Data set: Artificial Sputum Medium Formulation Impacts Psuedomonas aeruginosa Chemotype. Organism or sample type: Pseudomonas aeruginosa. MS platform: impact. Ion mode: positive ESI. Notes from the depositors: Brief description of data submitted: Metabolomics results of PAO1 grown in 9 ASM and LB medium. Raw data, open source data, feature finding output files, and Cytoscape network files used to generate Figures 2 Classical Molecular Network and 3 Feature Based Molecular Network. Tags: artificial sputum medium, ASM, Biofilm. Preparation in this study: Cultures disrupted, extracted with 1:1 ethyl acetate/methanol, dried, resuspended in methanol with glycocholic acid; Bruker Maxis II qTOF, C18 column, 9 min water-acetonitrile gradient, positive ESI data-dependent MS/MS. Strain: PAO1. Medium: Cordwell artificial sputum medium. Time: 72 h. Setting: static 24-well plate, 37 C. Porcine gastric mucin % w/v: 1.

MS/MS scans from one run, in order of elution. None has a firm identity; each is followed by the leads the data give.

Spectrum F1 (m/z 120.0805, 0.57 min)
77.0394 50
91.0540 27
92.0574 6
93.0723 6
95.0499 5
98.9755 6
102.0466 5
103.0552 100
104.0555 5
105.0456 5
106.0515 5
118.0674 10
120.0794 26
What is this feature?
Ion formula C8H10N+; adduct and structure open. A better scan would help confirm this.

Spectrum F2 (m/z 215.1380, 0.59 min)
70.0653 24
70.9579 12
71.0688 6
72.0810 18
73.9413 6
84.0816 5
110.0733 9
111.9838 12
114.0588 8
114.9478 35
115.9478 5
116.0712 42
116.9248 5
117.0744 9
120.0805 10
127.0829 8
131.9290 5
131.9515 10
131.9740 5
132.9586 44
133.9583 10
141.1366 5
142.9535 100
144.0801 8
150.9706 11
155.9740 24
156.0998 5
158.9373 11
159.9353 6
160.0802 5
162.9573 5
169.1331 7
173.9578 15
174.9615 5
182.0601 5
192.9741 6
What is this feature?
Ion C10H19N2O3+, likely [M+H]+ of C10H18N2O3; structure open. Some main peaks are unassigned, so the spectrum may be mixed.

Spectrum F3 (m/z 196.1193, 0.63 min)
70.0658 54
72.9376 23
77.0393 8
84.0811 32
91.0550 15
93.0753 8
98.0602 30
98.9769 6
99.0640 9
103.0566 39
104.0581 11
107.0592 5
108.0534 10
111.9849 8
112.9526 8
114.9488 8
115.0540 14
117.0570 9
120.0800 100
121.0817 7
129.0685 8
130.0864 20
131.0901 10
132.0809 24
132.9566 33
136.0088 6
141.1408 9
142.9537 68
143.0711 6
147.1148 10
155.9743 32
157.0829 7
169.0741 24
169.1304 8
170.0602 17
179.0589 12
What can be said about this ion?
Tentative composition C8H14N5O+. May be an in-source fragment. Some main peaks are unassigned, so the spectrum may be mixed.

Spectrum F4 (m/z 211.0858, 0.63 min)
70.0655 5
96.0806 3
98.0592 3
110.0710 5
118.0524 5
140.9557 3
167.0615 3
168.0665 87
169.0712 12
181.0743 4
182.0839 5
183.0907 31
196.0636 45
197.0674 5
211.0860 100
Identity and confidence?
Ion C13H11N2O+, likely [M+H]+ of C13H10N2O; structure open. A better scan would help confirm this. (p = 0.86).
Ranked candidates: Pyocyanin, C[n+]1c2ccccc2nc2c([O-])cccc21 as [M+H]+, p=0.25; C[n+]1c2ccccc2nc2cc(O)ccc21 as [M]+, p=0.05; 2-Methoxyphenazine, COc1ccc2nc3ccccc3nc2c1 as [M+H]+, p=0.04; not listed, p=0.66
Peaks: 168.0665: C11H8N2+•; 183.0907: C12H11N2+ loss of CO; 211.0860: precursor

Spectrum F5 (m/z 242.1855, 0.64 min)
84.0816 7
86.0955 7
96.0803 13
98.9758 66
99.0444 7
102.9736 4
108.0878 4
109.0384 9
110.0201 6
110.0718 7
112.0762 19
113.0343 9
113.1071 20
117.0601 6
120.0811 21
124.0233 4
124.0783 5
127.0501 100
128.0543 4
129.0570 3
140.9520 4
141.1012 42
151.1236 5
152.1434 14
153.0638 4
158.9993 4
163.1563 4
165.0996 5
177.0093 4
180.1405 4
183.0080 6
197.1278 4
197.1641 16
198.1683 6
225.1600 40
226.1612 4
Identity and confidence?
Losses from the precursor: NH3 to 225.1600, CH3NO to 197.1641. Small ions: 152.1434 C10H18N+, 113.1071 C6H13N2+, 113.0343 C4H5N2O2+, 99.0444 C5H7O2+, 96.0803 C6H10N+, 86.0955 C5H12N+. No confident formula. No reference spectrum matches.

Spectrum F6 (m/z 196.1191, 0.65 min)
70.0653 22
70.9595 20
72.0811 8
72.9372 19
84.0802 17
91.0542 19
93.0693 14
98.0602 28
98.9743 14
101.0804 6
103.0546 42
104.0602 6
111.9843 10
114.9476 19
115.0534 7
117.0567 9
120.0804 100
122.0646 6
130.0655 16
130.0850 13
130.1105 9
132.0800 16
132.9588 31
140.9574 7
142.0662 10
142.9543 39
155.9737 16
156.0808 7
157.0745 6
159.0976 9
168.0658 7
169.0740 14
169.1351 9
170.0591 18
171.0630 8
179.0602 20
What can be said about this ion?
Small ions: 120.0804 C8H10N+, 72.0811 C4H10N+. Commonly read as 120.0804 (phenylalanine immonium), though other structures fit. No confident formula. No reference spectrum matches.

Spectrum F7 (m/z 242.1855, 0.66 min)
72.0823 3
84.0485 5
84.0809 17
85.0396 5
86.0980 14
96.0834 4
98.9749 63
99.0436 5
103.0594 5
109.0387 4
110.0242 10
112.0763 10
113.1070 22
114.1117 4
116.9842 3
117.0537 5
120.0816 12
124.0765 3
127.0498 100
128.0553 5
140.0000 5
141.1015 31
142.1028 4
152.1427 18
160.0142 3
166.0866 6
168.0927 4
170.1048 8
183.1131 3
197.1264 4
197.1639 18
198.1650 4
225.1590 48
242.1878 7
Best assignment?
Losses from the precursor: NH3 to 225.1590, CH3NO to 197.1639. Small ions: 152.1427 C10H18N+, 127.0498 C5H7N2O2+, 113.1070 C6H13N2+, 99.0436 C5H7O2+, 84.0809 C5H10N+. Commonly read as 84.0809 (lysine or pipecolate immonium), though other structures fit. No confident formula. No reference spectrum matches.

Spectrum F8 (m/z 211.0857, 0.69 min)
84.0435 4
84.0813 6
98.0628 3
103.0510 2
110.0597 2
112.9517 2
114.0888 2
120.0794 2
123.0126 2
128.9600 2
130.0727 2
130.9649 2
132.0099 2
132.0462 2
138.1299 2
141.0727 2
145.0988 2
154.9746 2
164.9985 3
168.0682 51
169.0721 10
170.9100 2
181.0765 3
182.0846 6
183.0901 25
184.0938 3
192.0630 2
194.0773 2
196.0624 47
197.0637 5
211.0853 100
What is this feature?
Ion C13H11N2O+, likely [M+H]+ of C13H10N2O; structure open. A better scan would help confirm this. (p = 0.86).
Ranked candidates: Pyocyanin, C[n+]1c2ccccc2nc2c([O-])cccc21 as [M+H]+, p=0.25; C[n+]1c2ccccc2nc2cc(O)ccc21 as [M]+, p=0.05; 2-Methoxyphenazine, COc1ccc2nc3ccccc3nc2c1 as [M+H]+, p=0.04; not listed, p=0.66
Peaks: 84.0435: C4H6NO+; 168.0682: C11H8N2+•; 183.0901: C12H11N2+ loss of CO; 196.0624: C12H8N2O+•; 211.0853: precursor
